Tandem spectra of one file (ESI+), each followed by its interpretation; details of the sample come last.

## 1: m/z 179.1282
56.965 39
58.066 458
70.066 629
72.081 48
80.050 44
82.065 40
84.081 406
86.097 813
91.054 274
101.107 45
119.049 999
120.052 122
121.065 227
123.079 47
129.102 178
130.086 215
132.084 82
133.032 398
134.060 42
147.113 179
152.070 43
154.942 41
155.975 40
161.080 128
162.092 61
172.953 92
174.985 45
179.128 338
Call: Tentative composition C9H15N4+. This spectrum alone may not be enough to confirm it. Estimated probability 0.67. Eluted at 0.5 min.
Peak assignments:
- m/z 58.066 C3H8N+
- m/z 70.066 C4H8N+
- m/z 72.081 C4H10N+
- m/z 80.050 C5H6N+
- m/z 82.065 C5H8N+
- m/z 84.081 C5H10N+
- m/z 86.097 C5H12N+
- m/z 91.054 C7H7+
- m/z 101.107 C5H13N2+
- m/z 179.128 precursor

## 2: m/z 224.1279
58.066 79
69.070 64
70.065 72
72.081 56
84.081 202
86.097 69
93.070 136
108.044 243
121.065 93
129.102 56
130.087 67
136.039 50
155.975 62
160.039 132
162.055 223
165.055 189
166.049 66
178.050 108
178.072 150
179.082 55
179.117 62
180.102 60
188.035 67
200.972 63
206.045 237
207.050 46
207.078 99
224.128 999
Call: Tentative composition C12H18NO3+. Estimated probability 0.59. Eluted at 0.4 min.
Peak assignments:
- m/z 58.066 C3H8N+
- m/z 69.070 C5H9+
- m/z 70.065 C4H8N+
- m/z 72.081 C4H10N+
- m/z 84.081 C5H10N+
- m/z 86.097 C5H12N+
- m/z 93.070 C7H9+
- m/z 108.044 C6H6NO+
- m/z 121.065 C8H9O+
- m/z 130.087 C6H12NO2+
- m/z 136.039 C7H6NO2+
- m/z 162.055 C9H8NO2+
- m/z 165.055 C9H9O3+
- m/z 180.102 C10H14NO2+
- m/z 224.128 precursor

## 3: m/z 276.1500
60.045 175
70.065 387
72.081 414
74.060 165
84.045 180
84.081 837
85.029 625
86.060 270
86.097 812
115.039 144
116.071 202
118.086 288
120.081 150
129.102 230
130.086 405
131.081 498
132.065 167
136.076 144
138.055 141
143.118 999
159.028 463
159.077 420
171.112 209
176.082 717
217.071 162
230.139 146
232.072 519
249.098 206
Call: Fragments with one fitting formula: 120.081 C8H10N+, 86.097 C5H12N+, 84.081 C5H10N+, 74.060 C3H8NO+, 72.081 C4H10N+, 70.065 C4H8N+, 60.045 C2H6NO+. Possible markers: 86.097 (leucine or isoleucine immonium), 84.081 (lysine or pipecolate immonium), 70.065 (proline immonium). No formula scored well. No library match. Eluted at 0.5 min.

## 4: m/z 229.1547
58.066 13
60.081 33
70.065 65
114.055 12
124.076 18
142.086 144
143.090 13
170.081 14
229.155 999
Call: [M]+ of C11H21N2O3, probably Tmap, CC(C(=O)N1CCCC1C(=O)[O-])[N+](C)(C)C. Likely class: Carboxylic acids and derivatives. Estimated probability 0.71. Eluted at 0.4 min.
Candidates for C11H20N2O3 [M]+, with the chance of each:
- 0.71 Tmap, CC(C(=O)N1CCCC1C(=O)[O-])[N+](C)(C)C
- 0.29 not listed
Peak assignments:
- m/z 58.066 C3H8N+
- m/z 60.081 C3H10N+ protonated trimethylamine
- m/z 70.065 C4H8N+ pyrrolinium (proline/pyrrolidine immonium)
- m/z 114.055 C5H8NO2+
- m/z 124.076 C7H10NO+
- m/z 142.086 C7H12NO2+
- m/z 170.081 C8H12NO3+
- m/z 229.155 precursor

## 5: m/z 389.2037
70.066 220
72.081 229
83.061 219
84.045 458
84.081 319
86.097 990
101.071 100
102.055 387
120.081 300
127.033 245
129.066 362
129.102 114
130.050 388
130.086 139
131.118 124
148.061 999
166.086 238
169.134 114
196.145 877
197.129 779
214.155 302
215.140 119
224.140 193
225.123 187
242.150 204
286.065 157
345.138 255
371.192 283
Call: Tentatively Gln-Leu-Glu, CC(C)CC(NC(=O)C(N)CCC(N)=O)C(=O)NC(CCC(=O)O)C(=O)O or a related isomer (C16H28N4O7, [M+H]+). Estimated probability 0.52. Eluted at 0.5 min.
Candidates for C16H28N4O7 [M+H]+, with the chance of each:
- 0.41 Gln-Leu-Glu, CC(C)CC(NC(=O)C(N)CCC(N)=O)C(=O)NC(CCC(=O)O)C(=O)O
- 0.04 Gln-Ile-Glu, CCC(C)C(NC(=O)C(N)CCC(N)=O)C(=O)NC(CCC(=O)O)C(=O)O
- 0.55 not listed
Peak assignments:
- m/z 70.066 C4H8N+
- m/z 72.081 C4H10N+
- m/z 83.061 C4H7N2+
- m/z 84.045 C4H6NO+
- m/z 84.081 C5H10N+
- m/z 86.097 C5H12N+
- m/z 101.071 C4H9N2O+
- m/z 102.055 C4H8NO2+
- m/z 120.081 C8H10N+
- m/z 129.066 C5H9N2O2+
- m/z 129.102 C6H13N2O+
- m/z 130.050 C5H8NO3+
- m/z 130.086 C6H12NO2+
- m/z 131.118 C6H15N2O+
- m/z 148.061 C5H10NO4+
- m/z 166.086 C9H12NO2+
- m/z 169.134 C9H17N2O+
- m/z 196.145 C10H18N3O+
- m/z 197.129 C10H17N2O2+
- m/z 214.155 C10H20N3O2+
- m/z 215.140 C10H19N2O3+
- m/z 224.140 C11H18N3O2+
- m/z 225.123 C11H17N2O3+
- m/z 242.150 C11H20N3O3+
- m/z 345.138 C13H21N4O7+
- m/z 371.192 C16H27N4O6+

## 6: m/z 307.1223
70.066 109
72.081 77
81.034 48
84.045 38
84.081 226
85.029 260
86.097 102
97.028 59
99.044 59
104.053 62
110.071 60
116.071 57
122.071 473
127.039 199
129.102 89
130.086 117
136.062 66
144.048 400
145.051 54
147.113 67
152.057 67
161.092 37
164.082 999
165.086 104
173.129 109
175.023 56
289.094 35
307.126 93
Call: Ion C14H19N4O2S+, likely [M]+ of C14H19N4O2S; structure open. Estimated probability 0.90. Eluted at 0.4 min.
Candidates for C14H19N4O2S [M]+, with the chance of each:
- 0.20 CC(=O)Nc1nc(C)ncc1C[n+]1csc(CCO)c1C (in silico)
- 0.07 CC(=O)OCCc1sc[n+](Cc2cnc(C)nc2N)c1C
- 0.73 not listed
Peak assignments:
- m/z 70.066 C4H8N+
- m/z 72.081 C4H10N+
- m/z 81.034 C5H5O+
- m/z 84.081 C5H10N+
- m/z 85.029 C4H5O2+
- m/z 86.097 C5H12N+
- m/z 97.028 C5H5O2+
- m/z 99.044 C5H7O2+
- m/z 104.053 C4H10NS+
- m/z 110.071 C5H8N3+
- m/z 116.071 C5H10NO2+
- m/z 122.071 C6H8N3+
- m/z 129.102 C6H13N2O+
- m/z 130.086 C6H12NO2+
- m/z 144.048 C6H10NOS+
- m/z 147.113 C6H15N2O2+
- m/z 164.082 C8H10N3O+

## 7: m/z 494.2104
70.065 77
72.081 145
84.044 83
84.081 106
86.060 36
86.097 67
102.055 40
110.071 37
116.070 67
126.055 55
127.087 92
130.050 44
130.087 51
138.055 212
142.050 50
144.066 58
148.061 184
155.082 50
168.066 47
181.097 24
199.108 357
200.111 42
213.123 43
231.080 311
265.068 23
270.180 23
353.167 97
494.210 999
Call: Fragments with one fitting formula: 144.066 C6H10NO3+, 142.050 C6H8NO3+, 130.050 C5H8NO3+, 116.070 C5H10NO2+, 102.055 C4H8NO2+, 86.097 C5H12N+, 86.060 C4H8NO+, 84.081 C5H10N+, 84.044 C4H6NO+, 72.081 C4H10N+, 70.065 C4H8N+. Possible markers: 86.097 (leucine or isoleucine immonium), 84.081 (lysine or pipecolate immonium), 84.044 (glutamate or glutamine fragment). Tentative formulas, best first: C27H32N3O4S+ (100% of fragment height). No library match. Eluted at 0.4 min.

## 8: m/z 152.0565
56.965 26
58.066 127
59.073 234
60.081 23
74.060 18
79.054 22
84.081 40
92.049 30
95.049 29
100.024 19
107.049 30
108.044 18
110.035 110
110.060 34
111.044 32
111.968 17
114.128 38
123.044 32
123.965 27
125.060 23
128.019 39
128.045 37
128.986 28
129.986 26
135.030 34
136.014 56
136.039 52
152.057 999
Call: The ion is C5H6N5O+. This scan alone may not settle the call. Eluted at 0.4 min.

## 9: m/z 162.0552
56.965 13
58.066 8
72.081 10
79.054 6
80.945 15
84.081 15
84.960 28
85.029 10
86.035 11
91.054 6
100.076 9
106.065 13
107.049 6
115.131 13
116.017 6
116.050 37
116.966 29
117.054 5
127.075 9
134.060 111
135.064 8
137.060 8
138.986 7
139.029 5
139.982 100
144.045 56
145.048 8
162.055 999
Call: Ion C9H8NO2+, likely [M+H]+ of C9H7NO2; structure open. Estimated probability 0.79. Eluted at 0.5 min.
Candidates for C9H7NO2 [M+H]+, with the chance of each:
- 0.13 2,4-Quinolinediol, Oc1cc(O)c2ccccc2n1
- 0.04 2,3-dihydroisoquinoline-1,4-dione, O=C1CNC(=O)c2ccccc21
- 0.03 quinoline-2,6-diol, Oc1ccc2nc(O)ccc2c1
- 0.03 1,2-dihydroisoquinoline-3,4-dione, O=C1NCc2ccccc2C1=O
- 0.77 not listed
Peak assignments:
- m/z 79.054 C6H7+
- m/z 85.029 C4H5O2+
- m/z 91.054 C7H7+
- m/z 106.065 C7H8N+
- m/z 107.049 C7H7O+
- m/z 116.050 C8H6N+
- m/z 134.060 C8H8NO+
- m/z 144.045 C9H6NO+
- m/z 162.055 precursor

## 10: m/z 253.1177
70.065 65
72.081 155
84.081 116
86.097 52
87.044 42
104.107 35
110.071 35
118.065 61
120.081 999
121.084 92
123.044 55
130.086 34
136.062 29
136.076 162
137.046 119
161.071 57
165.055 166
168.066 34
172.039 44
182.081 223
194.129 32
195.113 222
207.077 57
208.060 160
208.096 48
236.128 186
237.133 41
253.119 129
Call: Tentatively H-Phe-Ser-OH, NC(Cc1ccccc1)C(=O)NC(CO)C(=O)O or a related isomer (C12H16N2O4, [M+H]+). Likely class: Carboxylic acids and derivatives. Estimated probability 0.52. Eluted at 0.5 min.
Candidates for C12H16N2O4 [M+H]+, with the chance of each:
- 0.40 H-Phe-Ser-OH, NC(Cc1ccccc1)C(=O)NC(CO)C(=O)O
- 0.07 CC(N)C(=O)NC(Cc1ccc(O)cc1)C(=O)O
- 0.53 not listed
Peak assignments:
- m/z 70.065 C4H8N+
- m/z 72.081 C4H10N+
- m/z 84.081 C5H10N+
- m/z 86.097 C5H12N+
- m/z 87.044 C4H7O2+
- m/z 118.065 C8H8N+
- m/z 120.081 C8H10N+
- m/z 123.044 C7H7O2+
- m/z 136.076 C8H10NO+
- m/z 161.071 C9H9N2O+
- m/z 165.055 C9H9O3+
- m/z 172.039 C10H6NO2+
- m/z 182.081 C9H12NO3+
- m/z 195.113 C10H15N2O2+
- m/z 207.077 C10H11N2O3+
- m/z 208.060 C10H10NO4+
- m/z 208.096 C11H14NO3+
- m/z 253.119 precursor

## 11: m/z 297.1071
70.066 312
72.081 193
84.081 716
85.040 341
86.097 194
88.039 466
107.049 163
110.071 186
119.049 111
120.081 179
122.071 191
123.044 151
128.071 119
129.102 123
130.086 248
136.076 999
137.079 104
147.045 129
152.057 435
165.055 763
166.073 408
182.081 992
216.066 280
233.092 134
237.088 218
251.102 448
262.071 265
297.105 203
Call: [M+H]+ of C13H16N2O6; probably Aspartyltyrosine, NC(CC(=O)O)C(=O)NC(Cc1ccc(O)cc1)C(=O)O or a near isomer. Likely class: Carboxylic acids and derivatives. Estimated probability 0.76. Eluted at 0.5 min.
Candidates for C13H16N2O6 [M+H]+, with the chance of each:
- 0.76 Aspartyltyrosine, NC(CC(=O)O)C(=O)NC(Cc1ccc(O)cc1)C(=O)O
- 0.03 NC(CC(=O)NC(Cc1ccc(O)cc1)C(=O)O)C(=O)O
- 0.21 not listed
Peak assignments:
- m/z 70.066 C4H8N+
- m/z 72.081 C4H10N+
- m/z 84.081 C5H10N+
- m/z 85.040 C3H5N2O+
- m/z 86.097 C5H12N+
- m/z 88.039 C3H6NO2+
- m/z 107.049 C7H7O+
- m/z 119.049 C8H7O+
- m/z 120.081 C8H10N+
- m/z 123.044 C7H7O2+
- m/z 128.071 C6H10NO2+
- m/z 129.102 C6H13N2O+
- m/z 130.086 C6H12NO2+
- m/z 136.076 C8H10NO+
- m/z 147.045 C9H7O2+
- m/z 152.057 C7H8N2O2+•
- m/z 165.055 C9H9O3+
- m/z 166.073 C8H10N2O2+•
- m/z 182.081 C9H12NO3+
- m/z 216.066 C12H10NO3+
- m/z 233.092 C12H13N2O3+
- m/z 237.088 C11H13N2O4+
- m/z 251.102 C12H15N2O4+
- m/z 262.071 C13H12NO5+
- m/z 297.105 precursor

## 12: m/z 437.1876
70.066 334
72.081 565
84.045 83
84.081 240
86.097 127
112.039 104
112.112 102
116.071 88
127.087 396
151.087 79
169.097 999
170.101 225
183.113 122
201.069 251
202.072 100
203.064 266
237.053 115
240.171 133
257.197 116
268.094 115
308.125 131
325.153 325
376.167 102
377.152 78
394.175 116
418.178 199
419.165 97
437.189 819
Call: Ion C16H29N4O10+, likely [M+H]+ of C16H28N4O10; structure open. Likely class: Carboxylic acids and derivatives. This scan alone may not settle the call. Estimated probability 0.84. Eluted at 0.4 min.
Peak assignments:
- m/z 70.066 C4H8N+
- m/z 72.081 C4H10N+
- m/z 84.045 C4H6NO+
- m/z 84.081 C5H10N+
- m/z 86.097 C5H12N+
- m/z 112.039 C5H6NO2+
- m/z 112.112 C7H14N+
- m/z 116.071 C5H10NO2+
- m/z 127.087 C6H11N2O+
- m/z 151.087 C8H11N2O+
- m/z 169.097 C8H13N2O2+
- m/z 183.113 C9H15N2O2+
- m/z 237.053 C13H7N3O2+•
- m/z 240.171 C12H22N3O2+
- m/z 257.197 C12H25N4O2+
- m/z 268.094 C13H16O6+•
- m/z 308.125 C14H18N3O5+
- m/z 325.153 C14H21N4O5+
- m/z 437.189 precursor

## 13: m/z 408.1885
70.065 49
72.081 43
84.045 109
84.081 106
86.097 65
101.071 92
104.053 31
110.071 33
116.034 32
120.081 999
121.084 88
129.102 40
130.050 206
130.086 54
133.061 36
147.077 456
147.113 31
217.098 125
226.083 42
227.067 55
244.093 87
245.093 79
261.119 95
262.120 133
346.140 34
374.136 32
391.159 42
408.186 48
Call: [M+H]+ of C18H25N5O6; probably Phe-Asn-Gln, NC(=O)CCC(NC(=O)C(CC(N)=O)NC(=O)C(N)Cc1ccccc1)C(=O)O or a near isomer. Likely class: Polypeptides. Estimated probability 0.76. Eluted at 0.5 min.
Candidates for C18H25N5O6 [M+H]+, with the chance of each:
- 0.76 Phe-Asn-Gln, NC(=O)CCC(NC(=O)C(CC(N)=O)NC(=O)C(N)Cc1ccccc1)C(=O)O
- 0.24 not listed
Peak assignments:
- m/z 70.065 C4H8N+
- m/z 72.081 C4H10N+
- m/z 84.045 C4H6NO+
- m/z 84.081 C5H10N+
- m/z 86.097 C5H12N+
- m/z 101.071 C4H9N2O+
- m/z 120.081 C8H10N+
- m/z 129.102 C6H13N2O+
- m/z 130.050 C5H8NO3+
- m/z 130.086 C6H12NO2+
- m/z 147.077 C5H11N2O3+
- m/z 217.098 C12H13N2O2+
- m/z 227.067 C9H11N2O5+
- m/z 244.093 C9H14N3O5+
- m/z 245.093 C13H13N2O3+
- m/z 261.119 C9H17N4O5+
- m/z 262.120 C13H16N3O3+
- m/z 391.159 C18H23N4O6+
- m/z 408.186 precursor

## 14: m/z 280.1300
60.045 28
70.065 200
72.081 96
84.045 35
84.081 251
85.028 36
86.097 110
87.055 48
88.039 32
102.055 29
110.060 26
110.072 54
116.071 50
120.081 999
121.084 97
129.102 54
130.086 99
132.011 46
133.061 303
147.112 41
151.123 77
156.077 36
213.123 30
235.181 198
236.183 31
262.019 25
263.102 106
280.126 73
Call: Tentatively Phe-Asn, NC(=O)CC(NC(=O)C(N)Cc1ccccc1)C(=O)O or a related isomer (C13H17N3O4, [M+H]+). Likely class: Carboxylic acids and derivatives. Estimated probability 0.58. Eluted at 0.4 min.
Candidates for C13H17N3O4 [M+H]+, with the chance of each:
- 0.58 Phe-Asn, NC(=O)CC(NC(=O)C(N)Cc1ccccc1)C(=O)O
- 0.42 not listed
Peak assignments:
- m/z 70.065 C4H8N+
- m/z 72.081 C4H10N+
- m/z 84.081 C5H10N+
- m/z 86.097 C5H12N+
- m/z 87.055 C3H7N2O+
- m/z 110.072 C5H8N3+
- m/z 116.071 C5H10NO2+
- m/z 120.081 C8H10N+
- m/z 129.102 C6H13N2O+
- m/z 130.086 C6H12NO2+
- m/z 133.061 C4H9N2O3+
- m/z 151.123 C9H15N2+
- m/z 263.102 C13H15N2O4+
- m/z 280.126 precursor

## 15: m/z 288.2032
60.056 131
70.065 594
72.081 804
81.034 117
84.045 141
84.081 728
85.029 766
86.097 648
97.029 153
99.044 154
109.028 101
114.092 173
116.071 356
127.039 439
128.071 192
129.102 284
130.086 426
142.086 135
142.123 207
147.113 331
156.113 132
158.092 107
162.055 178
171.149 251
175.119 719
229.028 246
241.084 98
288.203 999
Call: Tentatively isoleucylarginine, CCC(C)C(N)C(=O)NC(CCCN=C(N)N)C(=O)O or a related isomer (C12H25N5O3, [M+H]+). Likely class: Carboxylic acids and derivatives. Estimated probability 0.51. Eluted at 0.5 min.
Peak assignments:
- m/z 70.065 C4H8N+
- m/z 72.081 C4H10N+
- m/z 81.034 C5H5O+
- m/z 84.045 C4H6NO+
- m/z 84.081 C5H10N+
- m/z 85.029 C4H5O2+
- m/z 86.097 C5H12N+
- m/z 97.029 C5H5O2+
- m/z 99.044 C5H7O2+
- m/z 109.028 C6H5O2+
- m/z 114.092 C6H12NO+
- m/z 116.071 C5H10NO2+
- m/z 127.039 C6H7O3+
- m/z 128.071 C6H10NO2+
- m/z 129.102 C6H13N2O+
- m/z 130.086 C6H12NO2+
- m/z 142.086 C7H12NO2+
- m/z 142.123 C8H16NO+
- m/z 147.113 C6H15N2O2+
- m/z 156.113 C7H14N3O+
- m/z 158.092 C6H12N3O2+
- m/z 171.149 C9H19N2O+
- m/z 175.119 C6H15N4O2+
- m/z 288.203 precursor

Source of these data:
Organism: Mus musculus
MS platform: Q Exactive
Preparation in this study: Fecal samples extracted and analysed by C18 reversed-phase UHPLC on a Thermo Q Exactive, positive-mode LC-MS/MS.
Treatment: sleep disruption
Material: feces
Method: C18 RP UHPLC, Q Exactive, positive mode
Medium: regular chow diet
Latitude and longitude as deposited: 42.06 N, 87.67 W
Strain: C57BL/6N
Time: day 4 of sleep disruption
Study: ONR MouseStudy
